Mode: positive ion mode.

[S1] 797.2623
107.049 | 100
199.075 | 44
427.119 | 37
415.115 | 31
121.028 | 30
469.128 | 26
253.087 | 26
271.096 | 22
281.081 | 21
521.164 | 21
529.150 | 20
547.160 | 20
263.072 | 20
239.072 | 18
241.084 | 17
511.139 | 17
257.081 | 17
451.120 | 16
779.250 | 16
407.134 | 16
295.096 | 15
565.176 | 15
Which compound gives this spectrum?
[M+H]+ of C40H44O17, probably OCC1OC(c2c(O)cc(C3C(c4ccc(O)cc4)OC(c4ccc(O)cc4)C3c3cc(O)c(C4OC(CO)C(O)C(O)C4O)c(O)c3)cc2O)C(O)C(O)C1O. Class: Stilbenes. Confidence 0.89. Retention 2.0 min.
Peak formulas, by exact mass: 107.049 C7H7O+; 121.028 C7H5O2+; 199.075 C13H11O2+; 239.072 C15H11O3+; 241.084 C15H13O3+; 253.087 C16H13O3+; 257.081 C15H13O4+; 263.072 C17H11O3+; 271.096 C16H15O4+; 281.081 C17H13O4+; 295.096 C18H15O4+; 407.134 C20H23O9+; 469.128 C28H21O7+; 521.164 C25H29O12+; 779.250 C40H43O16+ loss of H2O
Ranked candidates for C40H44O17 [M+H]+: OCC1OC(c2c(O)cc(C3C(c4ccc(O)cc4)OC(c4ccc(O)cc4)C3c3cc(O)c(C4OC(CO)C(O)C(O)C4O)c(O)c3)cc2O)C(O)C(O)C1O: 0.89; not listed: 0.11

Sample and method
Acquired on: Maxis II HD Bruker q-TOF
Study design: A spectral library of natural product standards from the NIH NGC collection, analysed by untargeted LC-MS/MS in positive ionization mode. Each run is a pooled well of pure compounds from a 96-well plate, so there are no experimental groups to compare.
Run type: standard
Material: (2S)-4-hydroxy-2-(2-hydroxypropan-2-yl)-7-methyl-2,3-dihydrofuro[3,2-g]chromen-5-one
Project: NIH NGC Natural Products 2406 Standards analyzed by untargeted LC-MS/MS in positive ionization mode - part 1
Keywords: Natural Products, NIH, Standards, Spectral libraries, Pure compounds
